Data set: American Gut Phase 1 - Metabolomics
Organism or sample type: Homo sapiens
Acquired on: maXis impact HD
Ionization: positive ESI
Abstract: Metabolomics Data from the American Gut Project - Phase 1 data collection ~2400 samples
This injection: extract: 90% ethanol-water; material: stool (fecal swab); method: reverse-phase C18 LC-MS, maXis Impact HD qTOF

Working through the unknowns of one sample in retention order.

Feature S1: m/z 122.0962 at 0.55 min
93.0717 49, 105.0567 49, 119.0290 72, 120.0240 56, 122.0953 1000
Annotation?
Best ion formula, uncertain: C8H12N+.

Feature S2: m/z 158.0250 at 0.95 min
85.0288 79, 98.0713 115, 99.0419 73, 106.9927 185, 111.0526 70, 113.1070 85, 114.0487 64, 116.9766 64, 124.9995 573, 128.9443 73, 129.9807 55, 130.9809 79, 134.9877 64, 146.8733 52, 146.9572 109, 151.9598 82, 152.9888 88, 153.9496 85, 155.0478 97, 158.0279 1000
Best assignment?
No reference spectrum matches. No confident formula.

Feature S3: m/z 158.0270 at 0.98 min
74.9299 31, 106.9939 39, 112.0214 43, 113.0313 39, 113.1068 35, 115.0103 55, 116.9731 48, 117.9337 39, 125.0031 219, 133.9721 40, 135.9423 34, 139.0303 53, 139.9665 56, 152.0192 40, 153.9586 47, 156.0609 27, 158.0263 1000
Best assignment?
Best ion formula, uncertain: C6H8NO2S+. This spectrum alone may not be enough to confirm it.

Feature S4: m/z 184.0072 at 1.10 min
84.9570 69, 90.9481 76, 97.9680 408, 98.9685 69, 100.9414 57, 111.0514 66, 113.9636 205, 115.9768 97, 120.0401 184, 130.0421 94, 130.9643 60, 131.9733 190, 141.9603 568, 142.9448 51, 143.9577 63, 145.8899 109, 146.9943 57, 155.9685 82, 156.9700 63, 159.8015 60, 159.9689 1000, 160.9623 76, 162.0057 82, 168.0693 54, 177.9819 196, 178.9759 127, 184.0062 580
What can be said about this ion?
Reads as inorganic or metal-containing ion. Confidence 0.65.

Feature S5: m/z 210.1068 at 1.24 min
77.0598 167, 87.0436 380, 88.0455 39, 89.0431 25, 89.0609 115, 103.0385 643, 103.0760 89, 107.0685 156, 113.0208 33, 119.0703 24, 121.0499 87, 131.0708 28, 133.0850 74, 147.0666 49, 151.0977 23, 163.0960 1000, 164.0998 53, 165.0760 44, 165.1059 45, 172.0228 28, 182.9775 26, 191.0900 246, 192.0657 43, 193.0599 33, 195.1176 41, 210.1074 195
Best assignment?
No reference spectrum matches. No confident formula. Fragments with one fitting formula: 103.0385 C4H7O3+, 77.0598 C3H9O2+.

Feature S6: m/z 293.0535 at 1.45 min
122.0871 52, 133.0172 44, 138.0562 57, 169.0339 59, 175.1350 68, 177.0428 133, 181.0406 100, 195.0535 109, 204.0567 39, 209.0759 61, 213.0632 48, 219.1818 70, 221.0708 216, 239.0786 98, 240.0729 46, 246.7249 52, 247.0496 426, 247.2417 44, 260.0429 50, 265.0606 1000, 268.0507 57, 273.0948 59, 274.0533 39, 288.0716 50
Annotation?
Reads as metal adduct ion. Confidence 0.55.

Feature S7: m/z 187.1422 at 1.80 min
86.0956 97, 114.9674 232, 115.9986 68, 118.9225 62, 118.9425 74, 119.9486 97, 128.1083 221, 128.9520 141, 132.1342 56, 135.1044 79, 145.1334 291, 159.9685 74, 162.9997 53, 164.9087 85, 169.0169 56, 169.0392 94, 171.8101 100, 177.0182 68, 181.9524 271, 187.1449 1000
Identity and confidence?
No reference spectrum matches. No confident formula. Fragments with one fitting formula: 145.1334 C7H17N2O+, 86.0956 C5H12N+.

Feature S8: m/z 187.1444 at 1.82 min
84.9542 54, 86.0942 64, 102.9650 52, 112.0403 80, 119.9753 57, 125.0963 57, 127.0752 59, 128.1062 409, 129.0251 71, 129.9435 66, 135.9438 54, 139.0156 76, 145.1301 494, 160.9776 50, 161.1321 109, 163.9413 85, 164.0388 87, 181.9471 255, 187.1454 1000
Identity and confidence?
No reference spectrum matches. No confident formula. Fragments with one fitting formula: 127.0752 C7H11O2+, 125.0963 C8H13O+.

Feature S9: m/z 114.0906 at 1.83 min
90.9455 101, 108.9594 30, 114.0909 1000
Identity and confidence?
Best ion formula, uncertain: C6H12NO+. A better scan would help confirm this.

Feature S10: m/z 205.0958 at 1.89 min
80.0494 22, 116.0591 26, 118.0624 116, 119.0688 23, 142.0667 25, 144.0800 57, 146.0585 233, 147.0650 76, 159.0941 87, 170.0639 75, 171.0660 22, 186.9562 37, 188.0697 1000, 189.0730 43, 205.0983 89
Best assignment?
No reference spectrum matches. No confident formula. Mass differences fit NH3 to 188.0697. Fragments with one fitting formula: 144.0800 C10H10N+.

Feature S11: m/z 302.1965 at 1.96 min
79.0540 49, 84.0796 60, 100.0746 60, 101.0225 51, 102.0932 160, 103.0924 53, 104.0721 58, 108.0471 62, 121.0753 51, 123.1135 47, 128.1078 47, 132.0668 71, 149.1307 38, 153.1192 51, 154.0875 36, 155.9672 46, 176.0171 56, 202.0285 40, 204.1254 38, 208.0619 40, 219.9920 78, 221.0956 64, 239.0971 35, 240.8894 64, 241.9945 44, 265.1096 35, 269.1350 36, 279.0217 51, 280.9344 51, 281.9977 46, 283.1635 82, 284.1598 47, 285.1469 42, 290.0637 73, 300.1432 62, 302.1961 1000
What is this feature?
Best ion formula, uncertain: C15H28NO5+. A better scan would help confirm this.

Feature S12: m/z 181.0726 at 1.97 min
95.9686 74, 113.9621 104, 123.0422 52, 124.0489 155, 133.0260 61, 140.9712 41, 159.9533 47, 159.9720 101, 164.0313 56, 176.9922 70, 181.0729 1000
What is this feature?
Best ion formula, uncertain: C7H9N4O2+. A better scan would help confirm this.

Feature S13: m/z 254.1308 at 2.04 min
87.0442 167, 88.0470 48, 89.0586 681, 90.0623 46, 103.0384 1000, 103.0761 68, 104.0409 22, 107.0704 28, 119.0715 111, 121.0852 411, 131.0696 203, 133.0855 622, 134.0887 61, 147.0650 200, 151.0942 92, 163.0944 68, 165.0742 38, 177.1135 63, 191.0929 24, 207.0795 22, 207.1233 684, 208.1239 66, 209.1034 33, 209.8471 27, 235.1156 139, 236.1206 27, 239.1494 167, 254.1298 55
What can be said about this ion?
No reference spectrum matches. No confident formula.

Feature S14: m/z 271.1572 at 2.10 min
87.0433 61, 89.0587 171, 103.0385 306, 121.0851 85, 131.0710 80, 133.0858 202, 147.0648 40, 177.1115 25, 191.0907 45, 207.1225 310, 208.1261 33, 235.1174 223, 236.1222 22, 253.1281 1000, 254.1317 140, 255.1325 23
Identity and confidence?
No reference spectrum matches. No confident formula. Fragments with one fitting formula: 121.0851 C5H13O3+.

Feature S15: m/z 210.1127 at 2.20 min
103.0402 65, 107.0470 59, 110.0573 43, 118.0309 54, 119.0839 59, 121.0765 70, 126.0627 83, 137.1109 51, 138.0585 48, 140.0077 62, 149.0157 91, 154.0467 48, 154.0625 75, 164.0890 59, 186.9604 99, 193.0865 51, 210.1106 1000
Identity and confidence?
Best ion formula, uncertain: C11H16NO3+. A better scan would help confirm this.

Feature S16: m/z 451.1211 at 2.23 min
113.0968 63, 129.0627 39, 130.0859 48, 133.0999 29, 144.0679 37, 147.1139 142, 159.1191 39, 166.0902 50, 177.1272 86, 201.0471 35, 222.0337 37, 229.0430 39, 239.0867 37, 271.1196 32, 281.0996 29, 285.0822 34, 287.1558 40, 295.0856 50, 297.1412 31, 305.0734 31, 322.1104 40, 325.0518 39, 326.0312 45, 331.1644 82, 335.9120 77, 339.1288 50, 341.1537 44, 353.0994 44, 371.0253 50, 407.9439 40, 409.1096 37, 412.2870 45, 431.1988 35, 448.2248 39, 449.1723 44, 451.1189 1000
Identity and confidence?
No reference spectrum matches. No confident formula. Mass differences fit C2H2O to 409.1096. Fragments with one fitting formula: 130.0859 C6H12NO2+.
